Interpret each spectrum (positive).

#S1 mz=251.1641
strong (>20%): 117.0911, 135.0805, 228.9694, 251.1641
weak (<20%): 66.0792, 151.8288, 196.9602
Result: Ion formula probably C15H23O3+. Elutes at 26.1 min. Collision energy 23.

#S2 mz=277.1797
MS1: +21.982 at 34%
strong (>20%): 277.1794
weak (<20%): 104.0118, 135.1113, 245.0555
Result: Ion formula C17H25O3+; adduct and structure open. A better scan would help confirm this. Elutes at 26.1 min. Collision energy 23.

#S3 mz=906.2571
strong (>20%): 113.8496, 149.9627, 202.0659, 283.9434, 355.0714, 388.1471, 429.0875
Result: Reads as siloxane background ion. A better scan would help confirm this. Confidence 0.93. Elutes at 26.2 min. Collision energy 23.

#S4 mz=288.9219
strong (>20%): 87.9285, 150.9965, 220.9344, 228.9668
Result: Reads as inorganic or metal-containing ion. Confidence 0.65. Elutes at 26.2 min. Collision energy 23.

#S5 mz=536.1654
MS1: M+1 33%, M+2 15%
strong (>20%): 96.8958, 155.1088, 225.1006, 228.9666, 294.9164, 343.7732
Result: Reads as siloxane background ion. A better scan would help confirm this. Confidence 0.93. Elutes at 26.2 min. Collision energy 23.

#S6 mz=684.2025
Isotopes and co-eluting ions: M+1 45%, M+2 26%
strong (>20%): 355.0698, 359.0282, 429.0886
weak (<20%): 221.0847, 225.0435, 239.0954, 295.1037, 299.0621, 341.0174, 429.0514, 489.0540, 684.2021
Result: Reads as siloxane background ion. Confidence 0.95. Elutes at 26.2 min. Collision energy 23.

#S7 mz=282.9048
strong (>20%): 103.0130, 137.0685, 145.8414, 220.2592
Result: Ion formula probably C8H5KO3PS2+. A better scan would help confirm this. Some main peaks are unassigned, so the spectrum may be mixed. The spectrum may be mixed. Elutes at 26.2 min. Collision energy 23.

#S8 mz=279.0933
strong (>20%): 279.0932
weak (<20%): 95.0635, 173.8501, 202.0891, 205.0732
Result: Ion formula probably C18H16OP+. A better scan would help confirm this. Elutes at 26.2 min. Collision energy 23.

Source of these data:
Sample origin: Homo sapiens
Mass spectrometer: Thermo Orbitrap Exploris 240
Time: 24 hours post infection
Strain: HFF-hTERT fibroblasts
Treatment: mock infection
Material: cultured fibroblast cells
This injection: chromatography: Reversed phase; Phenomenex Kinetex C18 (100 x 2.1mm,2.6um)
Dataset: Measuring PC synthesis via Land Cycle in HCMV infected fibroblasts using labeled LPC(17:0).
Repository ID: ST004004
